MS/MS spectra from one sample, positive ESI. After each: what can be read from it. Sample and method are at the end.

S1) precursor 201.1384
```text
138.8165 <8>
186.1143 <31> C12H14N2+•
201.1382 <999> C13H17N2+ (precursor)
```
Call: C13H17N2+; most likely C13H16N2 as [M+H]+. No structure assigned. This scan alone may not settle the call. Confidence 0.87. RT 9.2 min.

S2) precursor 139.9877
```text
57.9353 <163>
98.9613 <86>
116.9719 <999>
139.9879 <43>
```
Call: Reads as inorganic or metal-containing ion. Confidence 0.80. RT 9.4 min.

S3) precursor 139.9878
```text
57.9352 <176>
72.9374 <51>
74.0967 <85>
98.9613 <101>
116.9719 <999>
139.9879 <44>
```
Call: Probably not a sample metabolite as such: nickel adduct ion, NiC4H6N2+. Confidence 0.60. RT 9.2 min.

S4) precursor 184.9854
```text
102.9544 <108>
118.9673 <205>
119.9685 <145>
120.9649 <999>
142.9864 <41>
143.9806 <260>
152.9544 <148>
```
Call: Reads as inorganic or metal-containing ion. Confidence 0.80. RT 9.4 min.

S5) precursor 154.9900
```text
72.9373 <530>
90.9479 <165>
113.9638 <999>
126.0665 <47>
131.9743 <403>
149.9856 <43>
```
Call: Reads as inorganic or metal-containing ion. Confidence 0.80. RT 9.4 min.

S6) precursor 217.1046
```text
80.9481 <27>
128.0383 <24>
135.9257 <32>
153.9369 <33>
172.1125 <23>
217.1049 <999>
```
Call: Reads as inorganic or metal-containing ion. This scan alone may not settle the call. Confidence 0.78. RT 9.4 min.

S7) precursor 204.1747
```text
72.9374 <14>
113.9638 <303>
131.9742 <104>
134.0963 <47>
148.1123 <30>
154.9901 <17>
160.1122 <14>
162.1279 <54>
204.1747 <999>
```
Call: Ion formula probably C14H22N+. This scan alone may not settle the call. RT 9.4 min.

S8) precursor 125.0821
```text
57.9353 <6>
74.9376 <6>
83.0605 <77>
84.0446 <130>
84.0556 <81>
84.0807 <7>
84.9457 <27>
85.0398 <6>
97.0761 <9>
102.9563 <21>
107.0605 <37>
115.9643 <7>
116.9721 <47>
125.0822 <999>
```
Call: Ion formula probably C5H9N4+. RT 9.2 min.

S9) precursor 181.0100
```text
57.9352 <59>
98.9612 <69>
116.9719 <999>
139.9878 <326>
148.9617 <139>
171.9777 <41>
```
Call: Reads as inorganic or metal-containing ion. Confidence 0.80. RT 9.5 min.

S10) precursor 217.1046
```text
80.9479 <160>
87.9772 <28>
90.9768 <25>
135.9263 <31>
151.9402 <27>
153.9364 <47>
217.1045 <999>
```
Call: Reads as inorganic or metal-containing ion. Confidence 0.80. RT 9.2 min.

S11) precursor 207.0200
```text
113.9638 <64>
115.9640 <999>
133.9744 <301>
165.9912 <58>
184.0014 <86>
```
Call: Reads as inorganic or metal-containing ion. This scan alone may not settle the call. Confidence 0.78. RT 9.1 min.

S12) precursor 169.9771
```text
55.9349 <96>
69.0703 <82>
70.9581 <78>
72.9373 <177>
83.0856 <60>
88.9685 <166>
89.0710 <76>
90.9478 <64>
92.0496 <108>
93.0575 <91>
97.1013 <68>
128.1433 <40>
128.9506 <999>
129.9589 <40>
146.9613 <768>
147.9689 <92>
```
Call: Reads as inorganic or metal-containing ion. Confidence 0.80. RT 9.1 min.

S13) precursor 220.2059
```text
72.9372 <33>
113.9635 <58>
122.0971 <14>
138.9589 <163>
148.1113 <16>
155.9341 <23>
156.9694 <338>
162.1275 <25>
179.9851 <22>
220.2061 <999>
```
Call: Reads as inorganic or metal-containing ion. Confidence 0.80. RT 9.2 min.

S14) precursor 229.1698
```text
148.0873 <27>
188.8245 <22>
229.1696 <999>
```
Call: Ion formula probably C15H21N2+. This scan alone may not settle the call. RT 9.2 min.

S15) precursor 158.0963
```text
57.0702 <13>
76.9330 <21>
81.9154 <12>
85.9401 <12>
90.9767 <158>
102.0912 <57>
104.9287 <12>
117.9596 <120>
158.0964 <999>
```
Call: Reads as inorganic or metal-containing ion. This scan alone may not settle the call. Confidence 0.78. RT 9.3 min.

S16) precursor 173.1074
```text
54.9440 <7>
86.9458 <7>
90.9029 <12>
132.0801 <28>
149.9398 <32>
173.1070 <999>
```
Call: Composition C11H13N2+; not identified further. This scan alone may not settle the call. RT 9.4 min.

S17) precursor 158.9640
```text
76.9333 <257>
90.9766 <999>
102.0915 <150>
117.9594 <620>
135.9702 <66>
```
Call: Reads as inorganic or metal-containing ion. Confidence 0.80. RT 9.1 min.

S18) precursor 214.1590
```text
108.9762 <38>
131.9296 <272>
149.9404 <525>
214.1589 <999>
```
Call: Reads as inorganic or metal-containing ion. This scan alone may not settle the call. Confidence 0.78. RT 9.4 min.

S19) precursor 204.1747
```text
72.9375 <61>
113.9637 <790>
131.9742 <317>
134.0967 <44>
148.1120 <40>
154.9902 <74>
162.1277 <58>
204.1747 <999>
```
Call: Ion formula probably C14H22N+. This spectrum alone may not be enough to confirm it. Some main peaks are unassigned, so the spectrum may be mixed. RT 9.2 min.

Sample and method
Species: Rattus
Acquired on: Q Exactive
Preparation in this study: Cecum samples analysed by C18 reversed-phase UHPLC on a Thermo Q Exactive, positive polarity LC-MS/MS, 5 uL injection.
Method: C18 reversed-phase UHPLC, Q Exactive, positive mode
Material: cecum
Title: SEED - Rat Cecum
